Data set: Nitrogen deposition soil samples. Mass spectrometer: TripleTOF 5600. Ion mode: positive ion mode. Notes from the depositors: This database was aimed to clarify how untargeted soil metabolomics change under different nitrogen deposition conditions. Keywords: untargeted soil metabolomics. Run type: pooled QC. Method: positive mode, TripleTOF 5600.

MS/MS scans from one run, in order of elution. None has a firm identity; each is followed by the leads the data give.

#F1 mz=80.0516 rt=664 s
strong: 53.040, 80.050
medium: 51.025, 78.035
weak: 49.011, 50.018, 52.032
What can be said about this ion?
Composition C5H6N+; not identified further.

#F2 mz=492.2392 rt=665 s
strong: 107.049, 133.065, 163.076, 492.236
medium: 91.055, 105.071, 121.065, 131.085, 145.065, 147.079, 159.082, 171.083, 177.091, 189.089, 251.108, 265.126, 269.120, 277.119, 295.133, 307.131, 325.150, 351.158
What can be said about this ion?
C29H34NO6+; most likely C29H30O6 as [M+NH4]+. No structure assigned.
Possible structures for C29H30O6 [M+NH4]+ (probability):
c1ccc(OCC2CO2)c(Cc2cccc(Cc3ccccc3OCC3CO3)c2OCC2CO2)c1 9%
CC(c1ccc(OCC2CO2)cc1)(c1ccc(OCC2CO2)cc1)c1ccc(OCC2CO2)cc1 6%
c1cc(OCC2CO2)ccc1Cc1ccc(Cc2ccc(OCC3CO3)cc2)c(OCC2CO2)c1 4%
something else 81%
Fragment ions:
492.236 = C29H34NO6+ precursor
351.158 = C22H23O4+
307.131 = C20H19O3+
295.133 = C19H19O3+
251.108 = C17H15O2+
189.089 = C12H13O2+
177.091 = C11H13O2+
163.076 = C10H11O2+
159.082 = C11H11O+
147.079 = C10H11O+
145.065 = C10H9O+
133.065 = C9H9O+
131.085 = C10H11+
121.065 = C8H9O+
107.049 = C7H7O+
105.071 = C8H9+
91.055 = C7H7+

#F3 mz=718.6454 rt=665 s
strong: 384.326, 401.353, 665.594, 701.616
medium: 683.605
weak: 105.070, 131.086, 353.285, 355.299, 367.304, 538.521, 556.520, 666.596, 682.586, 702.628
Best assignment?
C44H84N3O4+; most likely C44H80N2O4 as [M+NH4]+. No structure assigned.
Possible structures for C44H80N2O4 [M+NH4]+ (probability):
CCCCCCC(O)CCCCCCCCCCC(=O)NCc1cccc(CNC(=O)CCCCCCCCCCC(O)CCCCCC)c1 30%
CCCCCCC(O)CCCCCCCCCCC(=O)NCc1ccc(CNC(=O)CCCCCCCCCCC(O)CCCCCC)cc1 8%
something else 62%
Fragment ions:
701.616 = C44H81N2O4+ loss of NH3
683.605 = C44H79N2O3+ loss of H2O + NH3
665.594 = C44H77N2O2+ loss of 2 H2O + NH3
401.353 = C26H45N2O+

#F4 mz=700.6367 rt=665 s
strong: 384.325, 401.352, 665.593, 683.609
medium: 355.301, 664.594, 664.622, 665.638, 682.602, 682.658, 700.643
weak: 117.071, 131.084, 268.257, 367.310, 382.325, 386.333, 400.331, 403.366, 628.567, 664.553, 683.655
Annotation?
Best ion formula, uncertain: C44H82N3O3+.
Fragment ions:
700.643 = C44H82N3O3+ precursor
683.609 = C44H79N2O3+ loss of NH3
665.593 = C44H77N2O2+ loss of H2O + NH3
401.352 = C26H45N2O+
355.301 = C25H39O+

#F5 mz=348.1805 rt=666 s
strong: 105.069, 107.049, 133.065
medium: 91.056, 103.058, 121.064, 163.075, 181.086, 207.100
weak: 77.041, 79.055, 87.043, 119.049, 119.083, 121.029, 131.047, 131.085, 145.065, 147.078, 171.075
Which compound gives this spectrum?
C19H26NO5+; most likely C19H22O5 as [M+NH4]+. No structure assigned.
Possible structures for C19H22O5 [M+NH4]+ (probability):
OCC(O)COc1ccc(Cc2ccc(OCC3CO3)cc2)cc1 14%
OCC(O)COc1ccccc1Cc1ccccc1OCC1CO1 6%
OCC(O)COc1ccccc1Cc1ccc(OCC2CO2)cc1 5%
something else 75%
Fragment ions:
207.100 = C12H15O3+
181.086 = C10H13O3+
163.075 = C10H11O2+
133.065 = C9H9O+
121.064 = C8H9O+
107.049 = C7H7O+
105.069 = C8H9+

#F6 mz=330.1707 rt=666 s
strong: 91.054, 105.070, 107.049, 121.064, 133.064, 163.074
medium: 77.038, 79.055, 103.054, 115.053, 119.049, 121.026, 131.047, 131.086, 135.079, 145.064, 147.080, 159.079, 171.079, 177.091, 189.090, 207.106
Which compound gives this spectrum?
[M+NH4]+ of C19H20O4; a weak lead is c1cc(OCC2CO2)ccc1Cc1ccc(OCC2CO2)cc1 or something close to it. Likely class: Benzene and substituted derivatives.
Possible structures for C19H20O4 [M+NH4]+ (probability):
c1cc(OCC2CO2)ccc1Cc1ccc(OCC2CO2)cc1 30%
c1ccc(OCC2CO2)c(Cc2ccccc2OCC2CO2)c1 12%
c1ccc(OCC2CO2)c(Cc2ccc(OCC3CO3)cc2)c1 7%
something else 51%
Fragment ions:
189.090 = C12H13O2+
177.091 = C11H13O2+
147.080 = C10H11O+
145.064 = C10H9O+
133.064 = C9H9O+
131.086 = C10H11+
121.064 = C8H9O+
119.049 = C8H7O+
115.053 = C9H7+
107.049 = C7H7O+
105.070 = C8H9+
103.054 = C8H7+
91.054 = C7H7+
79.055 = C6H7+
77.038 = C6H5+

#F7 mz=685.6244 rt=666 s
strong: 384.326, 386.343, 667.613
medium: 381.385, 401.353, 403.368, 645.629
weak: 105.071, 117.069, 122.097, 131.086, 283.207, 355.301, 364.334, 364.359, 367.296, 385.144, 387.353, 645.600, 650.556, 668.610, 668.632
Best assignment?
C44H81N2O3+; most likely C44H80N2O3 as [M+H]+. No structure assigned.
Possible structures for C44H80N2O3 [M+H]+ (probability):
CCCCCCCCCCCCCCCCCC(=O)NCc1cccc(CNC(=O)CCCCCCCCCCC(O)CCCCCC)c1 23%
CCCCCCCCCCCCCCCCCC(=O)NCc1cccc(CNC(=O)CCCCCCCCCCCCCCCCCO)c1 (in silico) 3%
something else 74%
Fragment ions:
667.613 = C44H79N2O2+ loss of H2O
403.368 = C26H47N2O+
401.353 = C26H45N2O+
386.343 = C26H44NO+
384.326 = C26H42NO+
381.385 = C24H49N2O+
105.071 = C8H9+

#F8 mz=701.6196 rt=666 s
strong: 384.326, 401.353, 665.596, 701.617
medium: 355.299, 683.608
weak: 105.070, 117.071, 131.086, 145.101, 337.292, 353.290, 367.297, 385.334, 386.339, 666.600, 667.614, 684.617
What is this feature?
[M+H]+ of C44H80N2O4; a weak lead is CCCCCCC(O)CCCCCCCCCCC(=O)NCc1cccc(CNC(=O)CCCCCCCCCCC(O)CCCCCC)c1 or something close to it. Likely class: Fatty Acyls.
Possible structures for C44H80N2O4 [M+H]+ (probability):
CCCCCCC(O)CCCCCCCCCCC(=O)NCc1cccc(CNC(=O)CCCCCCCCCCC(O)CCCCCC)c1 55%
CCCCCCC(O)CCCCCCCCCCC(=O)NCc1ccc(CNC(=O)CCCCCCCCCCC(O)CCCCCC)cc1 5%
something else 40%
Fragment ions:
701.617 = C44H81N2O4+ precursor
683.608 = C44H79N2O3+ loss of H2O
665.596 = C44H77N2O2+ loss of 2 H2O
401.353 = C26H45N2O+
384.326 = C26H42NO+

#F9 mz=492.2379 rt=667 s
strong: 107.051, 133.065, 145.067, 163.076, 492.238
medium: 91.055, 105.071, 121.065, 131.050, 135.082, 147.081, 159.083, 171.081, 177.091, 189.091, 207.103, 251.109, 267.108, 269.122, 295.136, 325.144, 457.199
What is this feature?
C29H34NO6+; most likely C29H30O6 as [M+NH4]+. No structure assigned.
Possible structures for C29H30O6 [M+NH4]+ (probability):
c1ccc(OCC2CO2)c(Cc2cccc(Cc3ccccc3OCC3CO3)c2OCC2CO2)c1 9%
CC(c1ccc(OCC2CO2)cc1)(c1ccc(OCC2CO2)cc1)c1ccc(OCC2CO2)cc1 6%
c1cc(OCC2CO2)ccc1Cc1ccc(Cc2ccc(OCC3CO3)cc2)c(OCC2CO2)c1 4%
something else 81%
Fragment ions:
492.238 = C29H34NO6+ precursor
457.199 = C29H29O5+ loss of H2O + NH3
325.144 = C20H21O4+
251.109 = C17H15O2+
207.103 = C12H15O3+
189.091 = C12H13O2+
177.091 = C11H13O2+
171.081 = C12H11O+
163.076 = C10H11O2+
147.081 = C10H11O+
133.065 = C9H9O+
131.050 = C9H7O+
121.065 = C8H9O+
107.051 = C7H7O+
105.071 = C8H9+
91.055 = C7H7+

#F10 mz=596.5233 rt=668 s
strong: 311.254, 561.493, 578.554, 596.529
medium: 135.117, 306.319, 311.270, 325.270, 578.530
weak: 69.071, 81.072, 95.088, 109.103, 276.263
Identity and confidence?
Best ion formula, uncertain: C36H70NO5+. A better scan would help confirm this.

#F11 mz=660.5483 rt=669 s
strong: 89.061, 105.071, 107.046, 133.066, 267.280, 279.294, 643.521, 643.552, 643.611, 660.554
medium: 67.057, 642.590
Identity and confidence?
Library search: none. No formula scored well. Precursor loses NH3 to 643.521. Low-mass fragments fit 105.071 C8H9+.

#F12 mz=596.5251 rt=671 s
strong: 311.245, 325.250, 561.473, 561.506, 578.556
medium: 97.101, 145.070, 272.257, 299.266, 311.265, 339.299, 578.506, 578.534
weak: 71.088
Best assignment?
Best ion formula, uncertain: C36H70NO5+.

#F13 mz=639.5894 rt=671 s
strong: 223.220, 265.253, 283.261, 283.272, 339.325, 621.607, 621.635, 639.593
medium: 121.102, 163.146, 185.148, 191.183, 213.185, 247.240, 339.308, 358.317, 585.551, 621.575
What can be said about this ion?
Best ion formula, uncertain: C40H79O5+. A better scan would help confirm this.
Fragment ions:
639.593 = C40H79O5+ precursor
585.551 = C36H73O5+ loss of C4H6
339.325 = C22H43O2+
339.308 = C25H39+
283.261 = C18H35O2+
265.253 = C18H33O+
247.240 = C18H31+
213.185 = C13H25O2+
121.102 = C9H13+

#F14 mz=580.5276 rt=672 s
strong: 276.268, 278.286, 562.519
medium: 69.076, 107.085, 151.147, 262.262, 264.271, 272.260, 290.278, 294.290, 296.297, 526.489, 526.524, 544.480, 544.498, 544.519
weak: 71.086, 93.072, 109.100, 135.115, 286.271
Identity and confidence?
A weak lead: Cer 36:2;O3, C36H69NO4, [M+H]+.
Fragment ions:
562.519 = C36H68NO3+ loss of H2O
526.524 = C33H68NO3+ loss of C3H2O
526.489 = C32H64NO4+ loss of C4H6
296.297 = C19H38NO+
278.286 = C19H36N+
276.268 = C19H34N+
272.260 = C16H34NO2+
264.271 = C18H34N+
151.147 = C11H19+
109.100 = C8H13+
107.085 = C8H11+

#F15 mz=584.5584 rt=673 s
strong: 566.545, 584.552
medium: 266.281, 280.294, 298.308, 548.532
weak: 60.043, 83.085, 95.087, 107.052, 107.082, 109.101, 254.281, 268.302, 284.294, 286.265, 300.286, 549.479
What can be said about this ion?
Best ion formula, uncertain: C36H74NO4+. Another ion of the same compound would help confirm this.

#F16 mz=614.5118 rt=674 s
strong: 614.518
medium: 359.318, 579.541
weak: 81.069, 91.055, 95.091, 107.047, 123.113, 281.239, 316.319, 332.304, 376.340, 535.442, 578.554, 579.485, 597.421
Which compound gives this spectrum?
Composition C37H69NNaO4+; not identified further. Another ion of the same compound would help confirm this.

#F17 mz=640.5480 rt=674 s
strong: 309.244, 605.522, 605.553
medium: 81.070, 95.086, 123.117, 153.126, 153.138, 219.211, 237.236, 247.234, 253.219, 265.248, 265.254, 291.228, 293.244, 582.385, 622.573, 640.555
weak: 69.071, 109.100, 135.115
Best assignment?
Best ion formula, uncertain: C38H74NO6+. A better scan would help confirm this.

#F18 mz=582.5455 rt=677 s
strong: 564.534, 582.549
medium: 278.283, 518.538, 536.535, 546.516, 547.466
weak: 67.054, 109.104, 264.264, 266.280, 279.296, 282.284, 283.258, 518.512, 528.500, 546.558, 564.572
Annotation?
Best ion formula, uncertain: C36H72NO4+. Another ion of the same compound would help confirm this.
Fragment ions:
582.549 = C36H72NO4+ precursor
564.534 = C36H70NO3+ loss of H2O
278.283 = C19H36N+

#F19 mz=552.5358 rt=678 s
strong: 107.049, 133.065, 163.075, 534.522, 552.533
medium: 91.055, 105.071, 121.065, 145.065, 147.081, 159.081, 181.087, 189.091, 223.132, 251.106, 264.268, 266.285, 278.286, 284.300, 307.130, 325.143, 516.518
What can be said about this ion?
C35H70NO3+; most likely C35H69NO3 as [M+H]+. No structure assigned.
Fragment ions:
552.533 = C35H70NO3+ precursor
534.522 = C35H68NO2+ loss of H2O
516.518 = C35H66NO+ loss of 2 H2O
278.286 = C19H36N+
266.285 = C18H36N+
264.268 = C18H34N+
147.081 = C10H11O+
133.065 = C9H9O+
121.065 = C8H9O+
107.049 = C7H7O+
105.071 = C8H9+
91.055 = C7H7+

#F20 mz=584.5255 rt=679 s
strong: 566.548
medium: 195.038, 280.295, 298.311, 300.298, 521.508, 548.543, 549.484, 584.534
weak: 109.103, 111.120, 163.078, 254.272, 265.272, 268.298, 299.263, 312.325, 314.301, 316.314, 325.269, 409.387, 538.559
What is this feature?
Composition C35H70NO5+; not identified further. A better scan would help confirm this. Much of the strong signal is not assigned to this ion.

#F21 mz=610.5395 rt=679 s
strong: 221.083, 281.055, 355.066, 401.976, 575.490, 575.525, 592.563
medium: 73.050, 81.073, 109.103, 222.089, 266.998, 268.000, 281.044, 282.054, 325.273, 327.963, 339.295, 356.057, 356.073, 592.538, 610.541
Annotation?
Composition C37H72NO5+; not identified further. A better scan would help confirm this.

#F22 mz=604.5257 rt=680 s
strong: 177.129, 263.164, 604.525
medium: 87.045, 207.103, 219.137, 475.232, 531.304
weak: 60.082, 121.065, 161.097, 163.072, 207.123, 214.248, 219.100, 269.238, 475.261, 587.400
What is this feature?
Composition C36H71NNaO4+; not identified further. Another ion of the same compound would help confirm this.
